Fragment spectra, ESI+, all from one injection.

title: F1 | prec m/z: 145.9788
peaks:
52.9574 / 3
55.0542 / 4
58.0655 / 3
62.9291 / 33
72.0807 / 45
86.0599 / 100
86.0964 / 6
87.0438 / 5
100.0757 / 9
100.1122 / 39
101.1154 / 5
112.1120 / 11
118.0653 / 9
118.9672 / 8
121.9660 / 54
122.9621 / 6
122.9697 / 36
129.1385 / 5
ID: Reads as inorganic or metal-containing ion. This scan alone may not settle the call. Confidence 0.73. It comes off at 1.1 min.

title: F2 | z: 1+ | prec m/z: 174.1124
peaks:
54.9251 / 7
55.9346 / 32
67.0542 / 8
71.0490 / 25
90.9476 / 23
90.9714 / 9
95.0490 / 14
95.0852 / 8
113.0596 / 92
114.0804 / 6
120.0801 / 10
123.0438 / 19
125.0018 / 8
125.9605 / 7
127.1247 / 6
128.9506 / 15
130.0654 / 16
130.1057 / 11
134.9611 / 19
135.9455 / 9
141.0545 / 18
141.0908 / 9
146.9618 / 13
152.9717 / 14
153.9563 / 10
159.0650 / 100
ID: Ion formula probably C8H16NO3+. Much of the strong signal is not assigned to this ion. It comes off at 1.6 min.

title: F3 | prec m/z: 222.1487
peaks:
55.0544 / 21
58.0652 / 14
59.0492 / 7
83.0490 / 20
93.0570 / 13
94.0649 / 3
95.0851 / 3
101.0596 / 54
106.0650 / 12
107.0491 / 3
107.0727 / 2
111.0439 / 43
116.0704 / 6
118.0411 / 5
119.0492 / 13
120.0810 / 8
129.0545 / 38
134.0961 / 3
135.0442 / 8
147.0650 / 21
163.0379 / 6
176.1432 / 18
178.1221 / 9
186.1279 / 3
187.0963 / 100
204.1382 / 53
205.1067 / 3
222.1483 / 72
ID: Ion formula C13H20NO2+; adduct and structure open. Confidence 0.95. It comes off at 3.8 min.
Peak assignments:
222.1483 C13H20NO2+ (precursor)
204.1382 C13H18NO+ loss of H2O
178.1221 C11H16NO+ loss of C2H4O
176.1432 C12H18N+ loss of CH2O2
135.0442 C8H7O2+ loss of C5H13N
120.0810 C8H10N+
119.0492 C8H7O+
116.0704 C5H10NO2+
111.0439 C6H7O2+
106.0650 C7H8N+
101.0596 C5H9O2+
93.0570 C6H7N+•
83.0490 C5H7O+
59.0492 C3H7O+
58.0652 C3H8N+
55.0544 C4H7+

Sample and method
Species: Mus musculus
Mass spectrometer: Q Exactive
Sample: material: blood serum; extract: 70% methanol; genotype: Baat knockout
Dataset: BAAT knockout mouse metabolome
Tags: Mouse, bile acid, BAAT
Repository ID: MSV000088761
